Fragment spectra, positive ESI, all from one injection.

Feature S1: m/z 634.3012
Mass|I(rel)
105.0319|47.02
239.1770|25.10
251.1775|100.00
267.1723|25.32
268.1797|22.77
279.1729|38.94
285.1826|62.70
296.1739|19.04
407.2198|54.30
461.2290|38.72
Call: Unknown. Eluted at 544 s.

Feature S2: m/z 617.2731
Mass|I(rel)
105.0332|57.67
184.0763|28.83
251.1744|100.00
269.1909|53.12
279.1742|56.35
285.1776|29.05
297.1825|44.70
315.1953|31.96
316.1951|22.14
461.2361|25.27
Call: No annotation. Eluted at 544 s.

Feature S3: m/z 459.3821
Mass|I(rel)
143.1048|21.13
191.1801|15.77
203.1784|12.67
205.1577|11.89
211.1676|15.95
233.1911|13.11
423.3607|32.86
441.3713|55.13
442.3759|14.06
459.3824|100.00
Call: C30H51O3+; most likely C30H50O3 as [M+H]+. No structure assigned. Eluted at 545 s.
Annotated peaks: 143.1048 C8H15O2+; 203.1784 C15H23+; 205.1577 C14H21O+; 211.1676 C13H23O2+; 423.3607 C30H47O+ loss of 2 H2O; 441.3713 C30H49O2+ loss of H2O; 459.3824 C30H51O3+ precursor

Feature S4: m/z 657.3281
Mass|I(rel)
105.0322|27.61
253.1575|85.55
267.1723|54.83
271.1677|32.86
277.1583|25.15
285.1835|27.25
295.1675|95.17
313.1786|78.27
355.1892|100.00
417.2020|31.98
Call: Candidate ion formulas, none certain: C40H46N2NaO5+ (score 0.26, explains 96%). Eluted at 545 s.

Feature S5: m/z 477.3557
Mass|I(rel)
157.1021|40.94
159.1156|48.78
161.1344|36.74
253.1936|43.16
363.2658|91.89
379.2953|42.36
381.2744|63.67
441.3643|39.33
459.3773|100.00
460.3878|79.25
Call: Tentative composition C29H49O5+. This scan alone may not settle the call. Much of the strong signal is not assigned to this ion. Eluted at 547 s.

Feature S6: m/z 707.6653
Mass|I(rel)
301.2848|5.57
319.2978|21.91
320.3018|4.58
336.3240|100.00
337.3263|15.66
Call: Candidate ion formulas, none certain: C44H87N2O4+ (score 0.76, explains 59%). If right, neutral C44H86N2O4, [M+H]+. If C44H87N2O4+: assigned ions: 336.3240 C22H42NO+, 319.2978 C22H39O+. Eluted at 547 s.

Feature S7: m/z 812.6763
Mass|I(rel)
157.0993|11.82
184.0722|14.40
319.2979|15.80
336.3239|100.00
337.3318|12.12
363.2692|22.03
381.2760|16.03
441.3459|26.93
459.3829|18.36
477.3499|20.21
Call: Tentative composition C51H90NO6+. Eluted at 551 s.
Annotated peaks: 157.0993 C12H13+; 184.0722 C9H12O4+•; 319.2979 C22H39O+; 336.3239 C22H42NO+; 381.2760 C26H37O2+

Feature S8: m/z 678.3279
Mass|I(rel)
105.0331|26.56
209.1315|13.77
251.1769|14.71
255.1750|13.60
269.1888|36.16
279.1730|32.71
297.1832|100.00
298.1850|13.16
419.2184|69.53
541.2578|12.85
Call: Tentative composition C38H48NO10+. Eluted at 552 s.
Annotated peaks: 105.0331 C7H5O+; 209.1315 C16H17+; 251.1769 C19H23+; 269.1888 C19H25O+; 279.1730 C20H23O+; 297.1832 C20H25O2+; 419.2184 C27H31O4+; 541.2578 C37H35NO3+•

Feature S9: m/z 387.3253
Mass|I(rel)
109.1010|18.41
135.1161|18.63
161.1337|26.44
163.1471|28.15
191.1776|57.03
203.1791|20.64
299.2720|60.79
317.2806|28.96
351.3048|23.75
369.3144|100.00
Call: C26H43O2+; most likely C26H42O2 as [M+H]+. No structure assigned. Eluted at 554 s.
Annotated peaks: 109.1010 C8H13+; 135.1161 C10H15+; 163.1471 C12H19+; 191.1776 C14H23+ loss of C12H20O2; 203.1791 C15H23+ loss of C11H20O2; 299.2720 C22H35+ loss of C4H8O2; 317.2806 C22H37O+ loss of C4H6O; 369.3144 C26H41O+ loss of H2O

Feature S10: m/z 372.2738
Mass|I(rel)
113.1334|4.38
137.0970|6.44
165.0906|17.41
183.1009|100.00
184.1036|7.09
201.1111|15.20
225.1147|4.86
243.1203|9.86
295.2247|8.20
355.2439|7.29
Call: Candidate ion formulas, none certain: C20H38NO5+ (score 0.89, explains 53%). If right, neutral C20H34O5, [M+NH4]+. If C20H38NO5+: main product ions: 295.2247 C18H31O3+, 243.1203 C12H19O5+, 201.1111 C10H17O4+, 183.1009 C10H15O3+, 165.0906 C10H13O2+. Eluted at 554 s.

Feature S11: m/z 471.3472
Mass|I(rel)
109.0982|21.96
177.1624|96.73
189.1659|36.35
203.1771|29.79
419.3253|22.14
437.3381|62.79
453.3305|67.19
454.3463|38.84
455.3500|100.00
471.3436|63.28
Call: Ion formula C30H47O4+; adduct and structure open. Eluted at 554 s.

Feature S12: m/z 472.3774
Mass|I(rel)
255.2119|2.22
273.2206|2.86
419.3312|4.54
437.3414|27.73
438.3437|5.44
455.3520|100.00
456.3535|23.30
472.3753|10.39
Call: Tentative composition C30H50NO3+. This ion alone may not settle the call. Eluted at 557 s.

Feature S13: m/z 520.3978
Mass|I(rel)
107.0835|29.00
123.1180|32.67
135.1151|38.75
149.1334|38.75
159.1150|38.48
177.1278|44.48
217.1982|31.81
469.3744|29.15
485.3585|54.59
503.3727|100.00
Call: Tentative composition C31H54NO5+. Eluted at 558 s.

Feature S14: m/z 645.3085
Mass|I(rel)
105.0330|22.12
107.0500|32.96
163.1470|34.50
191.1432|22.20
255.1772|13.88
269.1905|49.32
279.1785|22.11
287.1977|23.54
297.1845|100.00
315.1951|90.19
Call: Small ions: 163.1470 C12H19+. Eluted at 560 s.

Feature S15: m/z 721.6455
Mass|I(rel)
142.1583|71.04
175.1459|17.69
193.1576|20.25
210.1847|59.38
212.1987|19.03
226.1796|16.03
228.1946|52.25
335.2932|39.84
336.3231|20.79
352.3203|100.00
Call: Small ions: 142.1583 C9H20N+. Candidate ion formulas, none certain: C44H85N2O5+ (score 0.24, explains 75%). Eluted at 564 s.

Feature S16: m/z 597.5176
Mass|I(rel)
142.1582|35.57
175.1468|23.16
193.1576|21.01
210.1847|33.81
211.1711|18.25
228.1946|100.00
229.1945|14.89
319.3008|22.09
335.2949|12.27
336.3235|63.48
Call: Small ions: 142.1582 C9H20N+. Candidate ion formulas, none certain: C35H69N2O5+ (score 0.28, explains 67%). Eluted at 567 s.

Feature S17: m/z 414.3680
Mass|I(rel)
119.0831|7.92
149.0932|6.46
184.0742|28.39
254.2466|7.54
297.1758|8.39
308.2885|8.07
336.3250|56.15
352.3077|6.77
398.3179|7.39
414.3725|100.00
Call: Candidate ion formulas, none certain: C23H48N3O3+ (score 0.81, explains 52%). If right, neutral C23H47N3O3, [M+H]+. If C23H48N3O3+: fragment formulas: 336.3250 C22H42NO+, 254.2466 C16H32NO+. Eluted at 568 s.

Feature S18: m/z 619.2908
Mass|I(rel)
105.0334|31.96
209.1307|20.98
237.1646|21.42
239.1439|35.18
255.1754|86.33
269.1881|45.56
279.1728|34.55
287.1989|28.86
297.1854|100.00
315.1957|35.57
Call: Tentative composition C36H43O9+. Eluted at 568 s.

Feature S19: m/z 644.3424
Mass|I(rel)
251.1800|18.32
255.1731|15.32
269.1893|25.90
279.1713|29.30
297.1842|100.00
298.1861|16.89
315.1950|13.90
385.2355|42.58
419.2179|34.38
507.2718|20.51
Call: C35H50NO10+; most likely C35H46O10 as [M+NH4]+. No structure assigned. Eluted at 571 s.
Annotated peaks: 255.1731 C18H23O+; 269.1893 C19H25O+; 279.1713 C20H23O+; 297.1842 C20H25O2+; 315.1950 C23H25N+•; 385.2355 C24H33O4+; 419.2179 C27H31O4+; 507.2718 C31H39O6+ loss of C4H11NO4

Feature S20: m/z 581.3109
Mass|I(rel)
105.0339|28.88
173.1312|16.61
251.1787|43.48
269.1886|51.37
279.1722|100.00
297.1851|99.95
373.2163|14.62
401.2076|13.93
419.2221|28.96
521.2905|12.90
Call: Small ions: 173.1312 C13H17+. Eluted at 574 s.

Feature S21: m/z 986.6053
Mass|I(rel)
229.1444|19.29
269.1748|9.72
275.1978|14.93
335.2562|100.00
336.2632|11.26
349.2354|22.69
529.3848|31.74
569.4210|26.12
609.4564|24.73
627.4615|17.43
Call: Tentative composition C51H88NO17+. Eluted at 575 s.
Annotated peaks: 229.1444 C15H19NO+•; 275.1978 C18H27O2+; 335.2562 C21H35O3+; 336.2632 C21H36O3+•; 349.2354 C21H33O4+; 569.4210 C29H61O10+; 609.4564 C35H63NO7+•; 627.4615 C32H67O11+

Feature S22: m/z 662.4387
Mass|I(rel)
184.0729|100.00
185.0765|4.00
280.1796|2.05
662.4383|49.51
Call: Likely the lipid PS O-28:2 (C34H64NO9P, [M+H]+). Eluted at 575 s.
Annotated peaks: 184.0729 C5H15NO4P+; 662.4383 C34H65NO9P+ precursor

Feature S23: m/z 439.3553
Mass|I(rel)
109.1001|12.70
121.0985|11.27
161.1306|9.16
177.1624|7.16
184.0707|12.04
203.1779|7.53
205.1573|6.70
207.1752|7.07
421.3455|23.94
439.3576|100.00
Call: Small ions: 109.1001 C8H13+. Eluted at 576 s.

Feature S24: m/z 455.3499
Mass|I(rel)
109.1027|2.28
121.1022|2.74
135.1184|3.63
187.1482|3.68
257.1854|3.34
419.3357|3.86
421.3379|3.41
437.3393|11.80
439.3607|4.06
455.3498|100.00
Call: Tentative composition C30H47O3+. Eluted at 577 s.

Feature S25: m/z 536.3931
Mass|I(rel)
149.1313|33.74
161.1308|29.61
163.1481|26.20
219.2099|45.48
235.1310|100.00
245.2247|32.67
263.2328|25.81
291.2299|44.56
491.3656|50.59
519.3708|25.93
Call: Tentative composition C31H54NO6+. Eluted at 579 s.
Chance of each structure for C31H50O6 [M+NH4]+: CC(=O)OC1CC2(C)C(CC(O)C3C4(C)CCC(O)C(C)C4CCC32C)C1C(CCC=C(C)C)C(=O)O 0.15; other 0.85
Annotated peaks: 149.1313 C11H17+; 219.2099 C16H27+; 235.1310 C14H19O3+; 245.2247 C18H29+; 291.2299 C19H31O2+

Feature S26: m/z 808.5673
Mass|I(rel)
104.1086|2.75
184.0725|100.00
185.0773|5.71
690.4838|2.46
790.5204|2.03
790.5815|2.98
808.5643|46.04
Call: Tentative composition C42H83NO11P+. Eluted at 579 s.
Annotated peaks: 184.0725 C5H15NO4P+; 808.5643 C42H83NO11P+ precursor

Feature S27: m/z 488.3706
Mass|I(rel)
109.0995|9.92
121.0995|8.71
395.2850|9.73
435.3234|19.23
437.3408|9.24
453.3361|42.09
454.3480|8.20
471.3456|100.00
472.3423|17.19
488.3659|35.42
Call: Tentative composition C30H50NO4+. This spectrum alone may not be enough to confirm it. Eluted at 580 s.
Annotated peaks: 109.0995 C8H13+; 435.3234 C30H43O2+ loss of 2 H2O + NH3; 471.3456 C30H47O4+ loss of NH3; 488.3659 C30H50NO4+ precursor

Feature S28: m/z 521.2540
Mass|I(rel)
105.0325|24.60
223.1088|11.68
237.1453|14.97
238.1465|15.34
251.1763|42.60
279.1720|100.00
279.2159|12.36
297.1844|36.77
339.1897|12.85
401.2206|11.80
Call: No confident match or formula. Eluted at 581 s.

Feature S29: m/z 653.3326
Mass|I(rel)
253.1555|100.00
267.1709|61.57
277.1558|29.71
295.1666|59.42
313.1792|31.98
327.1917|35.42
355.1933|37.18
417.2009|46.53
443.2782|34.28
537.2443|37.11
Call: Not annotated. Eluted at 586 s.

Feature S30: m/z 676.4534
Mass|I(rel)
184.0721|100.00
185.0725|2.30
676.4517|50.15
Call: C35H67NO9P+; most likely C35H66NO9P as [M+H]+. No structure assigned. Class: Glycerophospholipids. Eluted at 588 s.
Annotated peaks: 184.0721 C5H15NO4P+; 676.4517 C35H67NO9P+ precursor

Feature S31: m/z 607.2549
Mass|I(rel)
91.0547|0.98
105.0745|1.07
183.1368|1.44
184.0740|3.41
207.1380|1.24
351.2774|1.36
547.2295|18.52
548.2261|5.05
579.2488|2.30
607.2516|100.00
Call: Tentative composition C35H35N4O6+. Eluted at 589 s.
Annotated peaks: 183.1368 C11H19O2+; 184.0740 C12H10NO+; 547.2295 C33H31N4O4+ loss of C2H4O2; 548.2261 C34H32N2O5+•; 607.2516 C35H35N4O6+ precursor

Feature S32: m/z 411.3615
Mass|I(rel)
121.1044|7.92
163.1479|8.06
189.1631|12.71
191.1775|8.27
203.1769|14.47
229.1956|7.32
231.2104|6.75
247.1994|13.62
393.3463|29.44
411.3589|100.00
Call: Tentative composition C29H47O+. This spectrum alone may not be enough to confirm it. Eluted at 594 s.

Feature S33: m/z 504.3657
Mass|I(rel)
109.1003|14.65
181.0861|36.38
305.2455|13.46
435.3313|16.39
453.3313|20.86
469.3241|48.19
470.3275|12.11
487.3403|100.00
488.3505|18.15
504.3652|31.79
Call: Small ions: 109.1003 C8H13+. Eluted at 596 s.

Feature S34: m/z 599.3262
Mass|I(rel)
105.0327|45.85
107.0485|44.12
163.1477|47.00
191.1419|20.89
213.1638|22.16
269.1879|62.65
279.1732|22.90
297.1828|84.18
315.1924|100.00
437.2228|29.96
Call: Small ions: 163.1477 C12H19+, 107.0485 C7H7O+. Eluted at 597 s.

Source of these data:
Source: Euphorbia acanthothamnos
Instrument: maXis
Preparation in this study: Frozen whole plants ground, extracted with ethyl acetate then acetonitrile under sonication, redissolved at 10 mg/ml in methanol/acetonitrile 3:7 with ammonium formate; qTOF maXis II, ESI positive, reverse phase C18.
Method: LC-MS/MS reverse phase C18, ESI positive, qTOF maXis II
Setting: botanical garden greenhouse
Extract: ethyl acetate then acetonitrile
Material: whole plant, pooled specimens
Study: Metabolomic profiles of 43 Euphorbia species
Tags: Euphorbia, LC-MS
